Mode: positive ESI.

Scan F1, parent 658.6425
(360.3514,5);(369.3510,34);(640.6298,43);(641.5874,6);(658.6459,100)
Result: The ion is C42H85NNaO2+. Another ion of the same compound would help confirm this. RT 557 s.

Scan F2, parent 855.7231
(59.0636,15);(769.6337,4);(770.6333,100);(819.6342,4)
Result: Ion formula probably C53H95N2O6+. Another ion of the same compound would help confirm this. RT 571 s.

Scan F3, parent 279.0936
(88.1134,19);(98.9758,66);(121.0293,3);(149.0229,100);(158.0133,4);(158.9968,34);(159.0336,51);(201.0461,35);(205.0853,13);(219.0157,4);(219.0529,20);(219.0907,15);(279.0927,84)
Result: The ion is C18H16OP+. Much of the strong signal is not assigned to this ion. RT 577 s.

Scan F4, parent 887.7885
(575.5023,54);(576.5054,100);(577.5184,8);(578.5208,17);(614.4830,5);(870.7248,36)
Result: The ion is C56H104NO6+. What was isolated is the M+1 isotope of that ion. RT 583 s.

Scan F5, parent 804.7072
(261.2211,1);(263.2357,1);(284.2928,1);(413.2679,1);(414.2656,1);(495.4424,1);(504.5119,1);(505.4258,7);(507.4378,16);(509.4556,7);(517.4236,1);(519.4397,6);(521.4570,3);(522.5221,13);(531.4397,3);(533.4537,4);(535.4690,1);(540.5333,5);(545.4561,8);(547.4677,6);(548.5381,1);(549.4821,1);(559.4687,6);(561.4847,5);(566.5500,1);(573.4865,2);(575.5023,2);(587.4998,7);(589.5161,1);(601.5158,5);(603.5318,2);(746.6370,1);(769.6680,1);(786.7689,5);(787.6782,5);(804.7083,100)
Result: The ion is C50H94NO6+. This scan alone may not settle the call. RT 585 s.

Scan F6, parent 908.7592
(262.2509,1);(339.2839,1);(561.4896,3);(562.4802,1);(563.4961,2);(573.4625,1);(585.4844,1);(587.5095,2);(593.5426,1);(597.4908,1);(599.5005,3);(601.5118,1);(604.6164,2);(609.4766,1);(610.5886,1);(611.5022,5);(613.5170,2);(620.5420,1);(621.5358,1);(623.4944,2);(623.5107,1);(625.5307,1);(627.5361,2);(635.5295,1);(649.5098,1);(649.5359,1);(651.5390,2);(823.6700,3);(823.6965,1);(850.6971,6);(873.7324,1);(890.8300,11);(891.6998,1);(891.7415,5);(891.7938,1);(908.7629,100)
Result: The ion is C58H100NO6+. Class: Glycerolipids. What was isolated is the M+2 isotope of that ion. (p = 0.91). RT 598 s.

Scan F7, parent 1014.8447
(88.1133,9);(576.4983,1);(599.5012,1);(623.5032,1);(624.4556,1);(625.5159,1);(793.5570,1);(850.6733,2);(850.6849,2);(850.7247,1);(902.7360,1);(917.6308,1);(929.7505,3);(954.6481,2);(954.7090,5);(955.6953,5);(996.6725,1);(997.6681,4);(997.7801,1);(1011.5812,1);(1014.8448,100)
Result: Ion formula probably C66H112NO6+. This scan alone may not settle the call. RT 599 s.

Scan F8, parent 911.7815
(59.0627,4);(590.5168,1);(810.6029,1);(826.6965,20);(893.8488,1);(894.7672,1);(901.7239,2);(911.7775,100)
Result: Ion formula probably C57H103N2O6+. Another ion of the same compound would help confirm this. RT 604 s.

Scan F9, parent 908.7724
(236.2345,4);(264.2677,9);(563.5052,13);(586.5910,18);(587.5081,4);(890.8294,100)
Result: The ion is C58H102NO6+. RT 611 s.

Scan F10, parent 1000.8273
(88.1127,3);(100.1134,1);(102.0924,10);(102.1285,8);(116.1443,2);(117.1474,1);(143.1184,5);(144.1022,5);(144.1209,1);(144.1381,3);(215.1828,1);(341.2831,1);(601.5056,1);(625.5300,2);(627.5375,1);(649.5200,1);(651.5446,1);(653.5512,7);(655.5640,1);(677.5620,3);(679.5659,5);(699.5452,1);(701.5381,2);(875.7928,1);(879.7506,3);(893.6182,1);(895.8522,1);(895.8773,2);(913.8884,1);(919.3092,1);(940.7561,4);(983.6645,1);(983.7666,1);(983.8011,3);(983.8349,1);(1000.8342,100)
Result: Ion formula probably C65H110NO6+. (p = 0.85). RT 622 s.
Peaks: 1000.8342: C65H110NO6+ (precursor); 940.7561: C62H100O6+•; 895.8522: C63H109NO+•; 879.7506: C60H97NO3+•; 701.5381: C46H71NO4+•; 699.5452: C43H73NO6+•; 679.5659: C45H75O4+; 677.5620: C41H75NO6+•; 655.5640: C43H75O4+; 653.5512: C43H73O4+; 651.5446: C39H73NO6+•; 649.5200: C43H69O4+; 627.5375: C41H71O4+; 341.2831: C24H37O+

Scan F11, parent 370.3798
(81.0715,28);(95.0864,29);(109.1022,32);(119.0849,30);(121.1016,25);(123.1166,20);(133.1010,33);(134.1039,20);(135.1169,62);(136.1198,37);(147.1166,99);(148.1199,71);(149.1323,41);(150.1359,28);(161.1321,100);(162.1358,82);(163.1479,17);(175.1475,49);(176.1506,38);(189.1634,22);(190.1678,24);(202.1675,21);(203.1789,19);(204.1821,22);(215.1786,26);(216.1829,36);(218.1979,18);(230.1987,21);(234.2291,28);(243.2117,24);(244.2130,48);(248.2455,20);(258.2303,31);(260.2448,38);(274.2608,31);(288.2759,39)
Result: Low-mass fragments fit 163.1479 C12H19+, 161.1321 C12H17+, 149.1323 C11H17+, 147.1166 C11H15+, 135.1169 C10H15+, 133.1010 C10H13+, 123.1166 C9H15+, 121.1016 C9H13+, 119.0849 C9H11+, 109.1022 C8H13+, 95.0864 C7H11+. RT 630 s.

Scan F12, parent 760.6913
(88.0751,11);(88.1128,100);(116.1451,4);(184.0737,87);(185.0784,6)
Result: Low-mass fragments fit 88.1128 C5H14N+, 88.0751 C4H10NO+. RT 633 s.

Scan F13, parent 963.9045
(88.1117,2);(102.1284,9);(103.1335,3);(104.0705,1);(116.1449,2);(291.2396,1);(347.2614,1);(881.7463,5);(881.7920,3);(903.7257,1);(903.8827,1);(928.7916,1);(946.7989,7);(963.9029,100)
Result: Precursor loses C2H4O2 to 903.8827. Low-mass fragments fit 104.0705 C4H10NO2+, 102.1284 C6H16N+, 88.1117 C5H14N+. RT 637 s.

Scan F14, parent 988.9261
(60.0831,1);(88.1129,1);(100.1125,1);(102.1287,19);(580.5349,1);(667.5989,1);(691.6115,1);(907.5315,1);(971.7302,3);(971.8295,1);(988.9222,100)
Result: Ion formula probably C63H122NO6+. This scan alone may not settle the call. (p = 0.78). RT 650 s.

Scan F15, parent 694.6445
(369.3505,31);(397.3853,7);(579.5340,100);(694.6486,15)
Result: Ion formula probably C47H82NO2+. What was isolated is the M+2 isotope of that ion. RT 662 s.

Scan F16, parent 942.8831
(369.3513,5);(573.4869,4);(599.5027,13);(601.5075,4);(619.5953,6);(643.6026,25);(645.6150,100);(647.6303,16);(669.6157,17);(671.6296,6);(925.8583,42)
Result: Ion formula probably C61H116NO5+. Another ion of the same compound would help confirm this. RT 675 s.

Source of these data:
Sample origin: Homo sapiens
Treatment: rest
Method: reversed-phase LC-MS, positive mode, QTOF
Clinical group: healthy control
Material: plasma
Study: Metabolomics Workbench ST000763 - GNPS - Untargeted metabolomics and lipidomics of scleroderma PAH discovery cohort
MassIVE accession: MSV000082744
